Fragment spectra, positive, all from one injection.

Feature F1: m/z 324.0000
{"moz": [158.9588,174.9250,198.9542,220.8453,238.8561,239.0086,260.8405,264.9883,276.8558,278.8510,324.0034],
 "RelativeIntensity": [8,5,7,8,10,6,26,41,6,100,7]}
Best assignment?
Likely inorganic or metal-containing ion. Confidence 0.80. Elutes at 11.9 min.

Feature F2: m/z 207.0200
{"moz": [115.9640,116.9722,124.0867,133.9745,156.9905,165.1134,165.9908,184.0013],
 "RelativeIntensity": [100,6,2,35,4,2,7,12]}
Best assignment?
Likely inorganic or metal-containing ion. This scan alone may not settle the call. Confidence 0.78. Elutes at 11.9 min.

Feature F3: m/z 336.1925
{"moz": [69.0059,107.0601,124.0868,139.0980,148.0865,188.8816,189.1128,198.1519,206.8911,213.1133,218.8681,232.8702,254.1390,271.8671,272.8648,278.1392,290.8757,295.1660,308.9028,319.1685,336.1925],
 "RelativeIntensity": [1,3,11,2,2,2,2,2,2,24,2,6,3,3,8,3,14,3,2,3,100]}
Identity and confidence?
Ion C18H22N7+, likely [M+H]+ of C18H21N7; structure open. This scan alone may not settle the call. Confidence 0.72. Elutes at 11.9 min.
Fragment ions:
  336.1925 precursor
  295.1660 C16H19N6+ (loss of C2H3N)
  278.1392 C16H16N5+ (loss of C2H6N2)
  254.1390 C14H16N5+ (loss of C4H6N2)
  213.1133 C12H13N4+ (loss of C6H9N3)
  189.1128 C10H13N4+ (loss of C8H9N3)
  148.0865 C8H10N3+ (loss of C10H12N4)
  139.0980 C6H11N4+ (loss of C12H11N3)
  124.0868 C6H10N3+
  107.0601 C6H7N2+

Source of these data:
Source: Homo sapiens
Instrument: Q Exactive
Run details: material: blood plasma; time: Visit1; clinical group: sleep deprivation; extract: methanol-water (4:1); method: C18 positive mode Q Exactive; sampling clock time: 17:20
Dataset: ONR Primary - Human-Plasma
